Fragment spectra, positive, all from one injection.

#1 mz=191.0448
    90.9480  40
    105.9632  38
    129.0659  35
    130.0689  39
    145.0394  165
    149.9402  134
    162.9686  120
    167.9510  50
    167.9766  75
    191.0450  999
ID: Likely formula C9H6N2O3 ([M+H]+, ion C9H7N2O3+). Retention time: 3.5 min.

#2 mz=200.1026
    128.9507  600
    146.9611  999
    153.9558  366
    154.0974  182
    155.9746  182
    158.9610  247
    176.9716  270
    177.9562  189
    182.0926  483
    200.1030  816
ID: Ion formula probably C8H14N3O3+. The call may need more than this one scan. Much of the strong signal is not assigned to this ion. Retention time: 3.6 min.

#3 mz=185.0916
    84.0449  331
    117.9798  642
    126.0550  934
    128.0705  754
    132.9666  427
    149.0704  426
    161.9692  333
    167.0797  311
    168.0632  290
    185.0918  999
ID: The ion is C8H13N2O3+. Retention time: 3.6 min.

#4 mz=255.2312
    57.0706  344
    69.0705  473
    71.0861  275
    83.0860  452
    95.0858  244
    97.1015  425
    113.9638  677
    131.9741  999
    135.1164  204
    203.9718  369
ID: The ion is C16H31O2+. Likely class: Fatty Acyls. Estimated probability 1.00. Retention time: 3.5 min.
Peak assignments: 57.0706 C4H9+ | 69.0705 C5H9+ | 71.0861 C5H11+ | 83.0860 C6H11+ | 95.0858 C7H11+ | 97.1015 C7H13+ | 135.1164 C10H15+

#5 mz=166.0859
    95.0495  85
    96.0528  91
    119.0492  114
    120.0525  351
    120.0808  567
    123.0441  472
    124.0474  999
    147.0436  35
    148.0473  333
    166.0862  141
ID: The ion is C9H12NO2+. Retention time: 3.6 min.

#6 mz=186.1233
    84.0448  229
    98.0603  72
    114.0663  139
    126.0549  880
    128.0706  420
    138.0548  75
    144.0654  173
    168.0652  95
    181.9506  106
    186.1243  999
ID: Ion formula probably C8H16N3O2+. Estimated probability 0.70. Retention time: 3.5 min.
Peak assignments: 84.0448 C4H6NO+ | 98.0603 C5H8NO+ | 114.0663 C4H8N3O+ | 126.0549 C6H8NO2+ | 128.0706 C6H10NO2+ | 186.1243 C8H16N3O2+ (precursor)

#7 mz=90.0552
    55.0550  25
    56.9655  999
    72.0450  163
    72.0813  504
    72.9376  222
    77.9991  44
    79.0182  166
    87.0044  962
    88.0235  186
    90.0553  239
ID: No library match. No confident formula. Losses from the precursor: H2O to 72.0450. Retention time: 3.5 min.

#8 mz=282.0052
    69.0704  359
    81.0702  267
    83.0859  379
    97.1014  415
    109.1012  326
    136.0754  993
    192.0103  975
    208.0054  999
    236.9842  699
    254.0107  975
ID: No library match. No confident formula. Losses from the precursor: CO to 254.0107, CH3NO to 236.9842, C2H2O3 to 208.0054. Low-mass fragments fit 81.0702 C6H9+. Retention time: 3.7 min.

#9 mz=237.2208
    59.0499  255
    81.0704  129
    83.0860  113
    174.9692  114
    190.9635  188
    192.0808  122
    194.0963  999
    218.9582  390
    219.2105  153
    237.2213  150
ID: Likely formula C16H28O ([M+H]+, ion C16H29O+). Much of the strong signal is not assigned to this ion. Retention time: 3.5 min.

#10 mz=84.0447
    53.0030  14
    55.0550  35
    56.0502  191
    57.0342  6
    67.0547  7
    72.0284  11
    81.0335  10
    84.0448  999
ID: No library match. No confident formula. Losses from the precursor: CO to 56.0502. Retention time: 3.5 min.

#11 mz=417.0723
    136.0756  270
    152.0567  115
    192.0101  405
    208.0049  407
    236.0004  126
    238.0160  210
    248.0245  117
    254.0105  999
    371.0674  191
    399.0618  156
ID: Reads as iron adduct ion (FeC18H21N2O6+). Estimated probability 0.69. Retention time: 3.7 min.

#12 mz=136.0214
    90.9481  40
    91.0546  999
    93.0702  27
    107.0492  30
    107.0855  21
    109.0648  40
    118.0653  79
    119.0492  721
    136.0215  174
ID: Ion formula probably C7H6NS+. Much of the strong signal is not assigned to this ion. Retention time: 3.6 min.

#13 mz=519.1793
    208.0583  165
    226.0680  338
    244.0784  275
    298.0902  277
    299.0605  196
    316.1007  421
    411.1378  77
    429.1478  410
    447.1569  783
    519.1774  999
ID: The ion is C19H32N2NaO13+. Likely class: Organooxygen compounds. Estimated probability 0.99. Retention time: 3.6 min.
Peak assignments: 208.0583 C8H11NNaO4+ | 226.0680 C8H13NNaO5+ | 244.0784 C8H15NNaO6+ | 298.0902 C11H17NNaO7+ | 299.0605 C9H15O11+ | 316.1007 C11H19NNaO8+ | 411.1378 C16H24N2NaO9+ | 429.1478 C16H26N2NaO10+ | 519.1774 C19H32N2NaO13+ (precursor)

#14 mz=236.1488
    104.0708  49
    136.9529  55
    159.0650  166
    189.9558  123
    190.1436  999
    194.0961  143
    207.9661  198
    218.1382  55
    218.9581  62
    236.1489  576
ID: Likely formula C10H21NO5 ([M+H]+, ion C10H22NO5+). Estimated probability 0.87. Retention time: 3.6 min.
Peak assignments: 104.0708 C4H10NO2+ | 159.0650 C7H11O4+ | 190.1436 C9H20NO3+ | 218.1382 C10H20NO4+ | 236.1489 C10H22NO5+ (precursor)

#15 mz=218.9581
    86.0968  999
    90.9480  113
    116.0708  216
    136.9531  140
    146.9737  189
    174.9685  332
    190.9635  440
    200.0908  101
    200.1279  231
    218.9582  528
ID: Likely inorganic or metal-containing ion. Estimated probability 0.80. Retention time: 3.5 min.

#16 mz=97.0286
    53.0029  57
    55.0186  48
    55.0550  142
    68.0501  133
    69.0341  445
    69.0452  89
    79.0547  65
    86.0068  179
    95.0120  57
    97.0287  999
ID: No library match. No confident formula. Losses from the precursor: CO to 69.0341, C2H2O to 55.0186. Retention time: 3.5 min.

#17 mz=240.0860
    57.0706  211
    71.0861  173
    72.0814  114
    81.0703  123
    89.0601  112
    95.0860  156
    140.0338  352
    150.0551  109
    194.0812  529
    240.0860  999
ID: Likely formula C11H13NO5 ([M+H]+, ion C11H14NO5+). Estimated probability 0.70. Retention time: 3.6 min.
Peak assignments: 57.0706 C4H9+ | 71.0861 C5H11+ | 72.0814 C4H10N+ | 81.0703 C6H9+ | 89.0601 C4H9O2+ | 95.0860 C7H11+ | 140.0338 C6H6NO3+ | 150.0551 C8H8NO2+ | 194.0812 C10H12NO3+ | 240.0860 C11H14NO5+ (precursor)

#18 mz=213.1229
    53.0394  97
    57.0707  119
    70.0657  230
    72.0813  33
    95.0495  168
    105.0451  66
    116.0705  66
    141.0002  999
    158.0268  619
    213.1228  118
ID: Likely formula C10H16N2O3 ([M+H]+, ion C10H17N2O3+). Much of the strong signal is not assigned to this ion. Retention time: 3.6 min.

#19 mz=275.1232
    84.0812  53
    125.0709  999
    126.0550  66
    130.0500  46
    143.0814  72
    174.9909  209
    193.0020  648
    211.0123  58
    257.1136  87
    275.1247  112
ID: Ion formula probably C11H19N2O6+. Estimated probability 0.75. Retention time: 3.5 min.
Peak assignments: 84.0812 C5H10N+ | 125.0709 C6H9N2O+ | 126.0550 C6H8NO2+ | 130.0500 C5H8NO3+ | 143.0814 C6H11N2O2+ | 257.1136 C11H17N2O5+ | 275.1247 C11H19N2O6+ (precursor)

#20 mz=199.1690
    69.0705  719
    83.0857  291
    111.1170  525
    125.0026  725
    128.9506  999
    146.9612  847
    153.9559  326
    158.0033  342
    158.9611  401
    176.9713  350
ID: Likely formula C12H22O2 ([M+H]+, ion C12H23O2+). Retention time: 3.6 min.

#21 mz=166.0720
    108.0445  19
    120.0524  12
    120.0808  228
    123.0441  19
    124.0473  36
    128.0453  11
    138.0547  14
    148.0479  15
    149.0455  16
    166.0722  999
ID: Ion formula probably C6H8N5O+. Retention time: 3.5 min.

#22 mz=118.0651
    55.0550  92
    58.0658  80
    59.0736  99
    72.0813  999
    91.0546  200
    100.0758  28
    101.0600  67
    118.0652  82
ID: The ion is C8H8N+. Retention time: 3.7 min.

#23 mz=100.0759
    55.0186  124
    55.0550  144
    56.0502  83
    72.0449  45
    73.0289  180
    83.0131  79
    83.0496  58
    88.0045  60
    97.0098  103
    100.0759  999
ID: The ion is C5H10NO+. Retention time: 3.5 min.

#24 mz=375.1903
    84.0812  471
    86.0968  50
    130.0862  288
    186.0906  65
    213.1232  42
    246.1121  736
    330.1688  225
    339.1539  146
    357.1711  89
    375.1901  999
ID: Ion formula probably C20H27N2O5+. Estimated probability 0.58. Retention time: 3.6 min.
Peak assignments: 84.0812 C5H10N+ | 86.0968 C5H12N+ | 130.0862 C6H12NO2+ | 186.0906 C12H12NO+ | 213.1232 C10H17N2O3+ | 246.1121 C14H16NO3+ | 375.1901 C20H27N2O5+ (precursor)

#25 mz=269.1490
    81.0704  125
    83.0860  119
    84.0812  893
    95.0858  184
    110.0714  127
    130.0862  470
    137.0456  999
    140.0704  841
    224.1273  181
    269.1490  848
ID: Ion formula probably C13H21N2O4+. The call may need more than this one scan. Estimated probability 0.59. Retention time: 3.7 min.
Peak assignments: 81.0704 C6H9+ | 83.0860 C6H11+ | 84.0812 C5H10N+ | 95.0858 C7H11+ | 130.0862 C6H12NO2+ | 140.0704 C7H10NO2+ | 224.1273 C12H18NO3+ | 269.1490 C13H21N2O4+ (precursor)

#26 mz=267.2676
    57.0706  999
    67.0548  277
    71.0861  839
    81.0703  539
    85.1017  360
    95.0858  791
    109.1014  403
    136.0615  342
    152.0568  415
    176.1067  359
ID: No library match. No confident formula. Low-mass fragments fit 109.1014 C8H13+, 95.0858 C7H11+, 81.0703 C6H9+. Retention time: 3.6 min.

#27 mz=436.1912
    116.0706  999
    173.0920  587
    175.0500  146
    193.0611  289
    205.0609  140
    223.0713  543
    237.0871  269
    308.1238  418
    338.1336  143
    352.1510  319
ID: Likely formula C17H29N3O10 ([M+H]+, ion C17H30N3O10+). Estimated probability 0.75. Retention time: 3.6 min.
Peak assignments: 116.0706 C5H10NO2+ | 173.0920 C7H13N2O3+ | 175.0500 C9H7N2O2+ | 193.0611 C9H9N2O3+ | 205.0609 C10H9N2O3+ | 223.0713 C10H11N2O4+ | 237.0871 C11H13N2O4+ | 308.1238 C14H18N3O5+ | 338.1336 C15H20N3O6+ | 352.1510 C16H22N3O6+
Structure candidates for C17H29N3O10 [M+H]+, most likely first: CC(O)C(NCC(=O)C(O)C(O)C(O)CO)C(=O)NCC(=O)N1CCCC1C(=O)O (in silico) 10% | other 90%

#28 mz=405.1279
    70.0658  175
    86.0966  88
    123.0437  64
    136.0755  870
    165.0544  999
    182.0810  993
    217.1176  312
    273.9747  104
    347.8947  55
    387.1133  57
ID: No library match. Ranked ion formulas (unconfirmed): C19H21N2O8+ (score 0.67, explains 73%). The first would be C19H20N2O8 as [M+H]+. If C19H21N2O8+: fragment formulas: 182.0810 C9H12NO3+, 165.0544 C9H9O3+, 136.0755 C8H10NO+, 123.0437 C7H7O2+, 86.0966 C5H12N+, 70.0658 C4H8N+. Retention time: 3.7 min.

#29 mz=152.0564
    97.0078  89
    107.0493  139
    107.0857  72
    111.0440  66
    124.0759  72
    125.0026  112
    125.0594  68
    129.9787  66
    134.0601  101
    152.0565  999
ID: Ion formula probably C5H6N5O+. The call may need more than this one scan. Retention time: 3.6 min.

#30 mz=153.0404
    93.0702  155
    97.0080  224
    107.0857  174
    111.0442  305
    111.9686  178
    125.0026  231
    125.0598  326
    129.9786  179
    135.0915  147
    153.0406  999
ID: Likely formula C5H4N4O2 ([M+H]+, ion C5H5N4O2+). Retention time: 3.6 min.

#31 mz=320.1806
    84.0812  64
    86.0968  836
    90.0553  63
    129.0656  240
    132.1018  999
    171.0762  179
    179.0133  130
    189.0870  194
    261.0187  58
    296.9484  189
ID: Likely formula C13H25N3O6 ([M+H]+, ion C13H26N3O6+). Estimated probability 0.74. Retention time: 3.5 min.
Peak assignments: 84.0812 C5H10N+ | 86.0968 C5H12N+ | 90.0553 C3H8NO2+ | 129.0656 C5H9N2O2+ | 132.1018 C6H14NO2+ | 171.0762 C7H11N2O3+ | 189.0870 C7H13N2O4+
Structure candidates for C13H25N3O6 [M+H]+, most likely first: Thr-Ser-Leu, CC(C)CC(NC(=O)C(CO)NC(=O)C(N)C(C)O)C(=O)O 29% | Ser-Thr-Ile, CCC(C)C(NC(=O)C(NC(=O)C(N)CO)C(C)O)C(=O)O 12% | Ser-Thr-Leu, CC(C)CC(NC(=O)C(NC(=O)C(N)CO)C(C)O)C(=O)O 7% | Thr-Ser-Ile, CCC(C)C(NC(=O)C(CO)NC(=O)C(N)C(C)O)C(=O)O 5% | other 47%

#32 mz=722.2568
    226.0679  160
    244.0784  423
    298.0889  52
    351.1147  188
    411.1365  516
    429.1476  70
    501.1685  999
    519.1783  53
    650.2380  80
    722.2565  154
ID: Ion formula probably C27H45N3NaO18+. Likely class: Organooxygen compounds. Estimated probability 0.71. Retention time: 3.6 min.
Peak assignments: 411.1365 C16H24N2NaO9+ | 429.1476 C16H26N2NaO10+ | 501.1685 C19H30N2NaO12+ | 519.1783 C19H32N2NaO13+ | 650.2380 C24H41N3NaO16+ | 722.2565 C27H45N3NaO18+ (precursor)
Structure candidates for C27H45N3O18 [M+Na]+, most likely first: CC(=O)NC1C(O)OC(CO)C(OC2OC(CO)C(OC3OC(CO)C(O)C(O)C3NC(C)=O)C(OC(C)C(=O)O)C2NC(C)=O)C1O 43% | CC(=O)NC1C(OCC2OC(O)C(NC(C)=O)C(OC3OC(C(=O)NC(C(=O)O)C(C)C)C(O)C(O)C3O)C2O)OC(CO)C(O)C1O (in silico) 3% | other 54%

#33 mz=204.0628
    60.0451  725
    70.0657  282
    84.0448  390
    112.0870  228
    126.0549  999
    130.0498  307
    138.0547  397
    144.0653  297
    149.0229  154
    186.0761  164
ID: Ion formula probably C9H11NNaO3+. This ion alone may not settle the call. Estimated probability 0.83. Retention time: 3.7 min.
Peak assignments: 60.0451 C2H6NO+ | 70.0657 C4H8N+ | 84.0448 C4H6NO+ | 126.0549 C6H8NO2+ | 130.0498 C5H8NO3+ | 138.0547 C7H8NO2+ | 144.0653 C6H10NO3+ | 149.0229 C8H5O3+

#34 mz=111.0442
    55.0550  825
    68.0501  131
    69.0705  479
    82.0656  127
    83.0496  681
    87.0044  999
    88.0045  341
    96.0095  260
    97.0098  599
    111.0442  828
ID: The ion is C6H7O2+. May be an in-source fragment. Retention time: 3.7 min.

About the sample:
Sample origin: Mus musculus
Treatment: high-fat diet
Study: The effect of Hyperoside in High-fat Fed mus on Metabolism
Keywords: hyperin, intestinal flora, transcriptomics, metabolomics
